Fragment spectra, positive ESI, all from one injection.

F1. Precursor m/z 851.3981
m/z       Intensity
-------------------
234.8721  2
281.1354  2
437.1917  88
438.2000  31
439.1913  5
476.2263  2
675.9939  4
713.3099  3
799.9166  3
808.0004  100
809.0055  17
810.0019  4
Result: Best ion formula, uncertain: C48H60NaO12+. RT 5.8 min.
Peaks:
  438.2000: C24H31NaO6+•
  439.1913: C29H27O4+

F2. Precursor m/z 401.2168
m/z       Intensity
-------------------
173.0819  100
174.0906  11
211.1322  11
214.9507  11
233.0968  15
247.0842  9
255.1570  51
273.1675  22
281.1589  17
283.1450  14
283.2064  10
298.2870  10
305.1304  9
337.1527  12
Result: Composition C20H33O8+; not identified further. Another ion of the same compound would help confirm this. RT 5.9 min.

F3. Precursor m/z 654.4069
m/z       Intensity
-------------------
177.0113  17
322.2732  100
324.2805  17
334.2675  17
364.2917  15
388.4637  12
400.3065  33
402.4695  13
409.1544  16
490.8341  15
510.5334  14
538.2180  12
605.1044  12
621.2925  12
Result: Best ion formula, uncertain: C32H56N5O9+. A better scan would help confirm this. RT 5.9 min.

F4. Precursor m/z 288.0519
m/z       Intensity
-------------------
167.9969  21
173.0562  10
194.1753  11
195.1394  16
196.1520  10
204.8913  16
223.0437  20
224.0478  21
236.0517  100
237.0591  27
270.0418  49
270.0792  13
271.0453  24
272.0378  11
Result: Best ion formula, uncertain: C15H14NOS2+. A better scan would help confirm this. RT 5.9 min.

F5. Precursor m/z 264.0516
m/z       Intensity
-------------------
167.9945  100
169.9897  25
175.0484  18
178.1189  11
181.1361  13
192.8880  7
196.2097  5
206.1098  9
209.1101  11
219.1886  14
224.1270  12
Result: Best ion formula, uncertain: C13H14NOS2+. A better scan would help confirm this. RT 6.0 min.

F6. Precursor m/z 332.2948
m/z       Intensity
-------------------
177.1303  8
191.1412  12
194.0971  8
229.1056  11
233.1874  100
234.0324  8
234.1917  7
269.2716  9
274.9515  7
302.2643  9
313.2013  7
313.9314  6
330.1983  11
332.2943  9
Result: Best ion formula, uncertain: C22H38NO+. A better scan would help confirm this. Much of the strong signal is not assigned to this ion. RT 6.0 min.

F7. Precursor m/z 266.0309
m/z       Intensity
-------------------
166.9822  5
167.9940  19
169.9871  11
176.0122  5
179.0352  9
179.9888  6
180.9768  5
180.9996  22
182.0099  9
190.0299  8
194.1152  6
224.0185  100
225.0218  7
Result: Best ion formula, uncertain: C12H12NO2S2+. A better scan would help confirm this. RT 6.1 min.

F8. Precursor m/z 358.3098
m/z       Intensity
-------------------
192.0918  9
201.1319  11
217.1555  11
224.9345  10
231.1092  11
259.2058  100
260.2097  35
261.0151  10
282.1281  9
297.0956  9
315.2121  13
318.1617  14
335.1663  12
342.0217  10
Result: Best ion formula, uncertain: C24H40NO+. Much of the strong signal is not assigned to this ion. RT 6.2 min.

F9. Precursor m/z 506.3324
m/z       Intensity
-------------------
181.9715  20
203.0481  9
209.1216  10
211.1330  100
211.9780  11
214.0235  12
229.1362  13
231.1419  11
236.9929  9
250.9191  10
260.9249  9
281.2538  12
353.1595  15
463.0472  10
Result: Best ion formula, uncertain: C25H48NO9+. RT 6.2 min.

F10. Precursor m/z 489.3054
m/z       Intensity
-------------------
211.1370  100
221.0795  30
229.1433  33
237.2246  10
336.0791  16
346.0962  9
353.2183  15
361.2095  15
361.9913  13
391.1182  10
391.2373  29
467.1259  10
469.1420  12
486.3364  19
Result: Best ion formula, uncertain: C25H45O9+. Much of the strong signal is not assigned to this ion. RT 6.2 min.

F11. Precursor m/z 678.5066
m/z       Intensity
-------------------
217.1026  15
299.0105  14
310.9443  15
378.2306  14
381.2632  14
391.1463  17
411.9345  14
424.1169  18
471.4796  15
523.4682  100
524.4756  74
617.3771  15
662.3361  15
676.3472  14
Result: Composition C36H73NO8P+; not identified further. RT 6.3 min.

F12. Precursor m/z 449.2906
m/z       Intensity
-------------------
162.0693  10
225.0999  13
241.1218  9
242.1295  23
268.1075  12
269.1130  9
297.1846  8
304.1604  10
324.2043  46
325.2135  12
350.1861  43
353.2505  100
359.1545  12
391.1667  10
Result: Composition C27H37N4O2+; not identified further. A better scan would help confirm this. RT 6.3 min.

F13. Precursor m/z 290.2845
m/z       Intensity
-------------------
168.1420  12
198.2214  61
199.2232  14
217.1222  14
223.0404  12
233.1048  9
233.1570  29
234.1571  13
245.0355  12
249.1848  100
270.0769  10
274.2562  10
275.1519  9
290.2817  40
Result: Best ion formula, uncertain: C20H36N+. Much of the strong signal is not assigned to this ion. RT 6.4 min.

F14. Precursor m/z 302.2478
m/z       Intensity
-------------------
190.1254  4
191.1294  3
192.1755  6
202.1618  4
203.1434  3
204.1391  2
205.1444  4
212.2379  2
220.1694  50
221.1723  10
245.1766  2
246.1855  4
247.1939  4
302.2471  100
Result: C20H32NO+; most likely C20H31NO as [M+H]+. No structure assigned. RT 6.4 min.
Peaks:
  203.1434: C14H19O+ (C6H13N lost)
  204.1391: C13H18NO+ (C7H14 lost)
  220.1694: C14H22NO+ (C6H10 lost)
  246.1855: C16H24NO+ (C4H8 lost)
  302.2471: C20H32NO+ precursor

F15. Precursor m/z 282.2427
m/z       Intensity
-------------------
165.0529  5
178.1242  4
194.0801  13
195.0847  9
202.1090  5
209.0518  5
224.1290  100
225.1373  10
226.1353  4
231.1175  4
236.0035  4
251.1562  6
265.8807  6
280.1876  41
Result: Best ion formula, uncertain: C17H32NO2+. Much of the strong signal is not assigned to this ion. RT 6.5 min.

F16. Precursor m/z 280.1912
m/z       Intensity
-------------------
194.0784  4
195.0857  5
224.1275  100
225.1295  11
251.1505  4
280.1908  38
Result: Best ion formula, uncertain: C16H26NO3+. A better scan would help confirm this. RT 6.5 min.
Peaks:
  224.1275: C12H18NO3+ (C4H8 lost)
  280.1908: C16H26NO3+ precursor

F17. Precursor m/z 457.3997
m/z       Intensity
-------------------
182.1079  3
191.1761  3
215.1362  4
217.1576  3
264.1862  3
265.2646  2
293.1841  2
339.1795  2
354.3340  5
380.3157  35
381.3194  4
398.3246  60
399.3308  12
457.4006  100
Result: Ranked ion formulas (unconfirmed): C26H53N2O4+, score 0.79. The first would be C26H52N2O4 as [M+H]+. Assuming C26H53N2O4+: peaks explained: 398.3246 C23H44NO4+, 380.3157 C23H42NO3+, 265.2646 C17H33N2+, 217.1576 C15H21O+, 191.1761 C9H23N2O2+. RT 6.5 min.

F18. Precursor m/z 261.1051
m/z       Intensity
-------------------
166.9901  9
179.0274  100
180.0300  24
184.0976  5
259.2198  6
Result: Ranked ion formulas (unconfirmed): C14H17N2OS+, score 0.21. RT 6.6 min.

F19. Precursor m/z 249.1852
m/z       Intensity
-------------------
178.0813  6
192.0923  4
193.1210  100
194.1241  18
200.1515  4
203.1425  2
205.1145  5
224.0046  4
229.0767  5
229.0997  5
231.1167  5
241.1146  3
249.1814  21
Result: Composition C16H25O2+; not identified further. A better scan would help confirm this. RT 6.6 min.

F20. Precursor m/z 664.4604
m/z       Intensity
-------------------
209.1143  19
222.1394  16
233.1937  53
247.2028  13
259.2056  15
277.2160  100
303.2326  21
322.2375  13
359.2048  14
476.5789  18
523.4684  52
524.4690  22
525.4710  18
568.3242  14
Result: Best ion formula, uncertain: C34H66NO11+. A better scan would help confirm this. RT 6.7 min.

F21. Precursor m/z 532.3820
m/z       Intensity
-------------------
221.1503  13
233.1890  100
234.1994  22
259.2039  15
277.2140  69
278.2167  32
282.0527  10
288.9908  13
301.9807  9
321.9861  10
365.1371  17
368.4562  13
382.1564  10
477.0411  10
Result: Best ion formula, uncertain: C28H54NO8+. A better scan would help confirm this. RT 6.8 min.

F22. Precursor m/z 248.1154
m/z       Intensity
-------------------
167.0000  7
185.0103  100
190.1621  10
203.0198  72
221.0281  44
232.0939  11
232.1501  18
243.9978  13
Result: Best ion formula, uncertain: C10H19ClN3O2+. A better scan would help confirm this. Much of the strong signal is not assigned to this ion. RT 6.8 min.

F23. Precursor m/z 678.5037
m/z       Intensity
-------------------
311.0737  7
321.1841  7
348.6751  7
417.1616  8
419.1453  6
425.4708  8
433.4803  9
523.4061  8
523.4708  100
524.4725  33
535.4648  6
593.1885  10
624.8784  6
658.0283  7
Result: Best ion formula, uncertain: C36H73NO8P+. RT 6.9 min.
Peaks:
  321.1841: C22H25O2+
  425.4708: C29H61O+
  523.4708: C33H63O4+ (C3H10NO4P lost)

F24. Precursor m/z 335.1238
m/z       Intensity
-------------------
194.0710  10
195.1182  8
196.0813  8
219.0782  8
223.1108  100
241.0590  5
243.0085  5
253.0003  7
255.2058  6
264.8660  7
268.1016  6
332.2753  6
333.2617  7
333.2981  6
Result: Best ion formula, uncertain: C19H20NaO4+. Possibly formed in the source. RT 6.9 min.
Peaks:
  194.0710: C12H11NaO+•
  219.0782: C14H12NaO+ (C5H8O3 lost)
  223.1108: C16H15O+ (C3H5NaO3 lost)

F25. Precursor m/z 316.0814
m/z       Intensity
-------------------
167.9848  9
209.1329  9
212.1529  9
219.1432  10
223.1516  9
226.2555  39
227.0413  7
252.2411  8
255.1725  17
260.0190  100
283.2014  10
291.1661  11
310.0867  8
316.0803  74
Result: Mass differences fit C4H8 to 260.0190. RT 7.0 min.

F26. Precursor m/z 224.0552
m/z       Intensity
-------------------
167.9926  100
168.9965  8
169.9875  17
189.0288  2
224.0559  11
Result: C11H14NS2+; most likely C11H13NS2 as [M+H]+. No structure assigned. A better scan would help confirm this. RT 7.1 min.
Peaks:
  167.9926: C7H6NS2+ (C4H8 lost)
  224.0559: C11H14NS2+ precursor
Structure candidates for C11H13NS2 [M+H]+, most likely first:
  2-tert-butylsulfanyl-1,3-benzothiazole, CC(C)(C)Sc1nc2ccccc2s1 (17%)
  Butylcaptax, CCCCSc1nc2ccccc2s1 (5%)
  2-butan-2-ylsulfanyl-1,3-benzothiazole, CCC(C)Sc1nc2ccccc2s1 (3%)
  something else (75%)

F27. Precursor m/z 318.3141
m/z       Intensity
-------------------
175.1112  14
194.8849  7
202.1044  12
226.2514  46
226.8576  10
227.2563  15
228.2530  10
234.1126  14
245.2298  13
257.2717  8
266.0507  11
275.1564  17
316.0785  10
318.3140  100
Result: Best ion formula, uncertain: C22H40N+. A better scan would help confirm this. RT 7.1 min.

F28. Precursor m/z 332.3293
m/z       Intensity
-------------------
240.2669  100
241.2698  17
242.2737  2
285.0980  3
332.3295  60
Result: Best ion formula, uncertain: C23H42N+. A better scan would help confirm this. RT 7.2 min.

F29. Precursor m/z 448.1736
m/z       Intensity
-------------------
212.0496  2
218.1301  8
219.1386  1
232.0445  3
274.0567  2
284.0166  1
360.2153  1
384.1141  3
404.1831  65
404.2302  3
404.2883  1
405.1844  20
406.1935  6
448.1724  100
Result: Best ion formula, uncertain: C24H27NNaO6+. A better scan would help confirm this. RT 7.2 min.
Peaks:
  218.1301: C14H18O2+•
  404.1831: C23H27NNaO4+ (CO2 lost)
  448.1724: C24H27NNaO6+ precursor

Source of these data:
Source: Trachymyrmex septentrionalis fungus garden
Instrument: maXis
Extract: dichloromethane/methanol
Material: fungus garden
Method: C18 reversed phase, ESI, maXis Q-TOF
Study: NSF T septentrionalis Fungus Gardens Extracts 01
